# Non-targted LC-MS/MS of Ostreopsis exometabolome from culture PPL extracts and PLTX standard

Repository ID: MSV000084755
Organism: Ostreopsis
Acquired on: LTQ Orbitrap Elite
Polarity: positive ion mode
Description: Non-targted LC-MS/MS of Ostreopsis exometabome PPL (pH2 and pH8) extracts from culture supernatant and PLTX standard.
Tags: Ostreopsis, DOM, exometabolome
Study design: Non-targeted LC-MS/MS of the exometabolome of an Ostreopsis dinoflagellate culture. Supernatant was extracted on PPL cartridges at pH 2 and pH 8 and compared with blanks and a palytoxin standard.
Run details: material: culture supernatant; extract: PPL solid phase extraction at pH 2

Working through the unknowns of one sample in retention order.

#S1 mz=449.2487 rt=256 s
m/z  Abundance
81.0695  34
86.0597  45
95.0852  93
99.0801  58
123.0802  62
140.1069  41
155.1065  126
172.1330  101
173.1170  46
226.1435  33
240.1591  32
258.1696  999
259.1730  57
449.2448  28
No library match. Candidate ion formulas, none certain: C20H37N2O9+, score 0.76. Under C20H37N2O9+: fragment formulas: 258.1696 C13H24NO4+, 173.1170 C9H17O3+, 172.1330 C9H18NO2+, 155.1065 C9H15O2+, 140.1069 C8H14NO+, 123.0802 C8H11O+, 99.0801 C6H11O+, 95.0852 C7H11+, 86.0597 C4H8NO+.

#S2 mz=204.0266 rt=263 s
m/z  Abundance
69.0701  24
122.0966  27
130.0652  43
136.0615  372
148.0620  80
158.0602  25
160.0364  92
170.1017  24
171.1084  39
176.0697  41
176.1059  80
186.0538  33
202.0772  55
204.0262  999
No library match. Formula: undetermined. Precursor loses CO2 to 160.0364. Fragments with one fitting formula: 136.0615 C5H6N5+.

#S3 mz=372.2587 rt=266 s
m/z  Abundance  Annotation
87.0438  75  C4H7O2+
89.0593  999  C4H9O2+
103.0386  408  C4H7O3+
107.0698  79  C4H11O3+
122.0708  108
123.0789  315
131.0700  41  C6H11O3+
133.0856  803  C6H13O3+
147.0651  50  C6H11O4+
147.0914  65
177.1117  113  C8H17O4+
245.9532  46
293.1607  105
327.1999  38
C16H38NO8+; most likely C16H34O8 as [M+NH4]+. No structure assigned.
Ranked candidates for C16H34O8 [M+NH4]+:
  CCOCCOCCOCCOCCOCCOCCOCCO 13%
  other 87%

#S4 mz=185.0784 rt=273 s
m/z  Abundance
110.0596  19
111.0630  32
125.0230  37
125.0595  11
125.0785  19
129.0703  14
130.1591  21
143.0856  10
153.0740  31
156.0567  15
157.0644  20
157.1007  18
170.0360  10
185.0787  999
Ion formula C7H14NaO4+; adduct and structure open. Another ion of the same compound would help confirm this.

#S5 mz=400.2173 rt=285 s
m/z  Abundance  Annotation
87.0437  127  C4H7O2+
89.0595  97  C4H9O2+
103.0387  999  C4H7O3+
103.0752  91  C5H11O2+
122.0713  135
123.0790  68
131.0702  59  C6H11O3+
133.0857  107  C6H13O3+
147.0650  187  C6H11O4+
244.1538  110
281.1064  81
367.1049  106
369.1023  79
400.2151  153  precursor
Best ion formula, uncertain: C16H34NO10+. The call may need more than this one scan.

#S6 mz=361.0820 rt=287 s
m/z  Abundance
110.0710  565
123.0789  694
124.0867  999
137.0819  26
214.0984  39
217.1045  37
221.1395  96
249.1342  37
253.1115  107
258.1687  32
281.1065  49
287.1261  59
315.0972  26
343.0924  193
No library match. Formula: undetermined. Fragments with one fitting formula: 124.0867 C6H10N3+, 110.0710 C5H8N3+.

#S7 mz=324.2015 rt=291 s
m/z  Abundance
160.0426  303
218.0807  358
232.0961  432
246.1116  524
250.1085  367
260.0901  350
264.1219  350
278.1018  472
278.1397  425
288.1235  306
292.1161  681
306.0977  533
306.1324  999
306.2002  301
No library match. Formula: undetermined.

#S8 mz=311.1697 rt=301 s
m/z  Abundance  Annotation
59.0488  135  C3H7O+
87.0436  41  C4H7O2+
89.0593  212  C4H9O2+
103.0386  49  C4H7O3+
103.0750  49  C5H11O2+
117.0543  999  C5H9O3+
131.0701  22
133.0857  85  C6H13O3+
208.1187  119
209.1169  58  C12H17O3+
233.1296  22
237.1097  24
250.1280  43
270.0247  21
Tentatively COC(=O)COCCOCCOCCOCCOCCO (C13H26O8, [M+H]+). Likely class: Carboxylic acids and derivatives.
Ranked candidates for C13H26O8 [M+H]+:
  COC(=O)COCCOCCOCCOCCOCCO 61%
  other 39%

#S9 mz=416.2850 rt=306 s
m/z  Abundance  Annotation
87.0437  69  C4H7O2+
89.0594  999  C4H9O2+
90.0627  47
103.0387  255  C4H7O3+
107.0702  70  C4H11O3+
122.0713  58
123.0801  34
133.0858  707  C6H13O3+
134.0894  53
177.1119  94  C8H17O4+
200.0922  37
245.1130  33
253.1075  37
258.1692  75
C18H42NO9+; most likely C18H38O9 as [M+NH4]+. No structure assigned. Likely class: Organooxygen compounds.
Ranked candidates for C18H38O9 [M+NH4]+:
  3,6,9,12,15,18,21,24-octaoxahexacosan-1-ol, CCOCCOCCOCCOCCOCCOCCOCCOCCO 41%
  other 59%

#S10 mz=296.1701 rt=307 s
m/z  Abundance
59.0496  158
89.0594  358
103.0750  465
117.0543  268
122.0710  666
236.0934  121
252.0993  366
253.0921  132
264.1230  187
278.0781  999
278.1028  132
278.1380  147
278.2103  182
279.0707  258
Best ion formula, uncertain: C12H26NO7+. The call may need more than this one scan.

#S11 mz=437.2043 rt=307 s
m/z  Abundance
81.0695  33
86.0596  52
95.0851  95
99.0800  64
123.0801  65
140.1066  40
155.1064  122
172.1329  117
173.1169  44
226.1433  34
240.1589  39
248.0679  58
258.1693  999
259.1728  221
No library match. Formula: undetermined. Fragments with one fitting formula: 172.1329 C9H18NO2+, 155.1064 C9H15O2+, 123.0801 C8H11O+, 99.0800 C6H11O+, 95.0851 C7H11+, 86.0596 C4H8NO+.

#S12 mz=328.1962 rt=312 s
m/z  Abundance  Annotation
59.0488  92  C3H7O+
87.0437  33
89.0594  243  C4H9O2+ (piece *CCOCCO)
103.0387  103  C4H7O3+
103.0751  132  C5H11O2+
107.0699  20
117.0544  999  C5H9O3+
118.0577  38
131.0701  23
133.0857  130  C6H13O3+ (piece *CCOCCOCCO)
147.1015  25
161.0807  35
177.1122  22
269.1499  16
[M+NH4]+ of C13H26O8, probably COC(=O)COCCOCCOCCOCCOCCO. Likely class: Carboxylic acids and derivatives.
Ranked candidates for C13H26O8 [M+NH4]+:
  COC(=O)COCCOCCOCCOCCOCCO 71%
  other 29%

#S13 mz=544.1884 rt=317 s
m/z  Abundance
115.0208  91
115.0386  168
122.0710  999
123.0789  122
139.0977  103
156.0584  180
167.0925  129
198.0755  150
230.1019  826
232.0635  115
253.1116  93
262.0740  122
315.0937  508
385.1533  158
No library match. Formula: undetermined. Fragments with one fitting formula: 167.0925 C7H11N4O+, 139.0977 C6H11N4+, 122.0710 C6H8N3+, 115.0386 C5H7O3+.

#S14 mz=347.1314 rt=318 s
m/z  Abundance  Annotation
102.0534  17
120.0653  6
287.1056  12
289.1255  274  C11H22NaO7+ (loss of C2H2O2)
290.1294  19
315.1012  5
315.1349  8
329.1162  8
329.1440  8
329.2134  9
347.1313  999  precursor
Best ion formula, uncertain: C13H24NaO9+.
Ranked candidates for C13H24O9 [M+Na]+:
  COC(=O)COCCOCCOCCOCCOCC(=O)O 46%
  other 54%

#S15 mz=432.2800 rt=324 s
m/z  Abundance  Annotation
73.9368  161
74.1059  159
79.0544  182  C6H7+
89.0593  999  C4H9O2+
100.9072  163
104.1071  346  C5H14NO+
133.0859  640  C6H13O3+
222.1304  177
229.2206  186
229.2413  170
271.1837  172
281.7979  187
400.3772  158
416.9633  168
Best ion formula, uncertain: C18H42NO10+.

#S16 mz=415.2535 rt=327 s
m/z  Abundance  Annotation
85.0284  47  C4H5O2+
87.0435  76  C4H7O2+
89.0594  999  C4H9O2+ (piece *CCOCCO)
104.1072  47
107.0701  83  C4H11O3+ (piece *OCCOCCO)
109.0645  75  C7H9O+
110.0714  38
122.0711  170
123.0796  84  C8H11O+
133.0857  405  C6H13O3+ (piece *CCOCCOCCO)
177.1128  44
225.1144  32
253.1084  92
281.1071  71
[M+H]+ of C18H38O10, probably Nonaethylene glycol, OCCOCCOCCOCCOCCOCCOCCOCCOCCO. Likely class: Organooxygen compounds.
Ranked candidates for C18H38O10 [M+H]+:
  Nonaethylene glycol, OCCOCCOCCOCCOCCOCCOCCOCCOCCO 88%
  other 12%

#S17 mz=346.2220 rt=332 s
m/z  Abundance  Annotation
93.0698  59  C7H9+
102.0547  999  C4H8NO2+
119.0849  88  C9H11+
120.0653  500  C4H10NO3+
124.0756  83  C7H10NO+
147.1155  111  C11H15+
159.1161  56  C12H15+
227.1427  84  C16H19O+
231.1854  81
244.8287  75
254.1760  91
303.1415  56
310.2028  113
328.2122  462  C17H30NO5+ (loss of H2O)
Ion formula C17H32NO6+; adduct and structure open. This scan alone may not settle the call.

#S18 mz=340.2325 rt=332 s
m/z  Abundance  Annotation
87.0438  999  C4H7O2+
88.0391  70
89.0595  62  C4H9O2+
95.0853  48  C7H11+
103.0387  87  C4H7O3+
131.0702  100  C6H11O3+
133.0857  49  C6H13O3+
175.0966  152  C8H15O4+
202.1222  48
262.1459  56
280.1548  174
308.1144  49
308.2070  116  C14H30NO6+ (loss of CH4O)
322.1267  67
Best ion formula, uncertain: C15H34NO7+.
Ranked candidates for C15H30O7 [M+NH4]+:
  CC(=O)OCCOCCOCCOCCOCCOC(C)C 9%
  CCCOCCOCCOCCOCCOCCOC(C)=O (in silico) 3%
  other 88%

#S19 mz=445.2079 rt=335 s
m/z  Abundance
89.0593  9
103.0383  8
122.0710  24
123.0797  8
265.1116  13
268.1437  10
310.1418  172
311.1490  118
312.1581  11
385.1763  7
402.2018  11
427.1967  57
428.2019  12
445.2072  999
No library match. Candidate ion formulas, none certain: C22H29N4O6+, score 0.89. The first would be C22H28N4O6 as [M+H]+. Under C22H29N4O6+: fragments: 427.1967 C22H27N4O5+, 402.2018 C21H28N3O5+, 312.1581 C19H22NO3+, 268.1437 C16H18N3O+, 123.0797 C8H11O+, 122.0710 C6H8N3+, 103.0383 C4H7O3+. Precursor loses H2O to 427.1967.

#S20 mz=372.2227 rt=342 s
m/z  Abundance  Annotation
59.0489  69  C3H7O+
87.0438  51  C4H7O2+
89.0594  280  C4H9O2+ (piece *CCOCCO)
103.0387  71  C4H7O3+
103.0750  69  C5H11O2+
107.0700  23
117.0544  999  C5H9O3+
118.0577  38
122.0712  22
123.0792  48  C8H11O+
131.0703  20
133.0858  174  C6H13O3+ (piece *CCOCCOCCO)
161.0808  44  C7H13O4+
372.2190  169  precursor
[M+NH4]+ of C15H30O9, probably COC(=O)COCCOCCOCCOCCOCCOCCO. Likely class: Carboxylic acids and derivatives.
Ranked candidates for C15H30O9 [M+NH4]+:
  COC(=O)COCCOCCOCCOCCOCCOCCO 72%
  O=C(O)CCOCCOCCOCCOCCOCCOCCO 5%
  other 23%

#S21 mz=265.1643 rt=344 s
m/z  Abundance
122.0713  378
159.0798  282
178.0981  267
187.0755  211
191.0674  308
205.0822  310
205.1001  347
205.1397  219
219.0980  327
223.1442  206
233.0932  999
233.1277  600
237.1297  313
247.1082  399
Best ion formula, uncertain: C12H25O6+. The call may need more than this one scan.

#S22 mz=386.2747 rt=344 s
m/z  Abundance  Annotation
59.0489  161  C3H7O+
87.0437  55  C4H7O2+
89.0594  340  C4H9O2+
103.0387  335  C4H7O3+
103.0750  355  C5H11O2+
117.0544  999  C5H9O3+
122.0707  52
123.0792  38
131.0699  37
133.0857  249  C6H13O3+
147.1013  105  C7H15O3+
161.0812  85  C7H13O4+
177.1115  33
326.1216  32
C17H40NO8+; most likely C17H36O8 as [M+NH4]+. No structure assigned. Likely class: Organooxygen compounds.

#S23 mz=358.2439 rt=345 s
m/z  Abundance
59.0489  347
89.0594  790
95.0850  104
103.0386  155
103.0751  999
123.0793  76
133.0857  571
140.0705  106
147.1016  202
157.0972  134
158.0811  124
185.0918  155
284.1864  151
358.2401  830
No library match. Formula: undetermined. Fragments with one fitting formula: 158.0811 C7H12NO3+, 157.0972 C7H13N2O2+, 147.1016 C7H15O3+, 140.0705 C7H10NO2+, 133.0857 C6H13O3+, 103.0751 C5H11O2+, 103.0386 C4H7O3+, 95.0850 C7H11+, 89.0594 C4H9O2+, 59.0489 C3H7O+.

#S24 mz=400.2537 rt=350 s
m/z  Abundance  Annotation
59.0497  53  C3H7O+
87.0439  41  C4H7O2+
89.0594  267  C4H9O2+
103.0388  42  C4H7O3+
103.0750  32
107.0703  28
117.0544  999  C5H9O3+
118.0579  43
122.0713  44
123.0804  18
133.0858  198  C6H13O3+
161.0805  70  C7H13O4+
177.1119  33
400.2575  43  precursor
C17H38NO9+; most likely C17H34O9 as [M+NH4]+. No structure assigned. Likely class: Carboxylic acids and derivatives.
Ranked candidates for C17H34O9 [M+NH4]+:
  CCOCCOCCOCCOCCOCCOCCOCC(=O)OC 50%
  CCOC(=O)CCOCCOCCOCCOCCOCCOCCO 14%
  other 36%

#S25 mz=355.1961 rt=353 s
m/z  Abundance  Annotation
59.0489  111  C3H7O+
83.0490  14
87.0437  40  C4H7O2+
89.0594  268  C4H9O2+
91.0572  53
103.0388  37
103.0752  27
107.0702  17
117.0544  999  C5H9O3+
118.0576  17
133.0858  107  C6H13O3+
161.0806  20
193.1086  25
285.0095  22
Tentatively COC(=O)COCCOCCOCCOCCOCCOCCO (C15H30O9, [M+H]+). Likely class: Carboxylic acids and derivatives.
Ranked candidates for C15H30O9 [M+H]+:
  COC(=O)COCCOCCOCCOCCOCCOCCO 62%
  other 38%

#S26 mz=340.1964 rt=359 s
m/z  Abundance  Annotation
87.0444  38
91.0577  46
103.0749  64  C5H11O2+
117.0544  999  C5H9O3+
118.0574  61
123.0795  44  C8H11O+
161.0807  38
248.0920  41
262.1083  53
266.1034  40
280.1204  40
294.1693  130
308.1152  38
322.1235  72
Best ion formula, uncertain: C14H30NO8+.

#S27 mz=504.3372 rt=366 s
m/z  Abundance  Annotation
87.0438  88  C4H7O2+
89.0593  999  C4H9O2+
103.0386  308  C4H7O3+
104.1067  81
107.0699  69  C4H11O3+
110.0708  35
122.0710  146
123.0791  59
124.0863  53
131.0699  55  C6H11O3+
133.0857  608  C6H13O3+
147.0640  30
177.1116  72  C8H17O4+
179.0689  25
C22H50NO11+; most likely C22H46O11 as [M+NH4]+. No structure assigned. Likely class: Organooxygen compounds.
Ranked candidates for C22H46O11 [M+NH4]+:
  CCOCCOCCOCCOCCOCCOCCOCCOCCOCCOCCO 10%
  OCCOCCOCCOCCOCCCCOCCOCCOCCOCCOCCO 7%
  other 83%

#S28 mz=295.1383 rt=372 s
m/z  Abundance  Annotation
59.0488  121  C3H7O+
85.0280  106  C4H5O2+
101.0231  81  C4H5O3+
117.0543  999  C5H9O3+
133.1012  47  C10H13+
139.1114  66  C9H15O+
147.0583  48
175.1114  96
193.1218  127
203.1063  64
221.1163  244
239.1263  52
263.1030  130
277.0820  80
Best ion formula, uncertain: C12H23O8+. The call may need more than this one scan.
Ranked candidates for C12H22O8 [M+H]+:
  COC(=O)COCCOCCOCCOCC(=O)OC 9%
  COCC(=O)OCCOCCOCCOC(=O)COC 5%
  other 86%

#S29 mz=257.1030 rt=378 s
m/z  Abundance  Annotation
183.0840  10
186.1023  278  C11H12N3+ (loss of C2HNO2)
207.1013  12
214.0971  265  C12H12N3O+ (loss of HNCO)
257.1028  999  precursor
[M+H]+ of C13H12N4O2, probably Lumiflavin, Cc1cc2nc3c(O)nc(=O)nc-3n(C)c2cc1C. Likely class: Pteridines and derivatives.
Ranked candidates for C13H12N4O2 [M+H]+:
  Lumiflavin, Cc1cc2nc3c(O)nc(=O)nc-3n(C)c2cc1C 82%
  other 18%
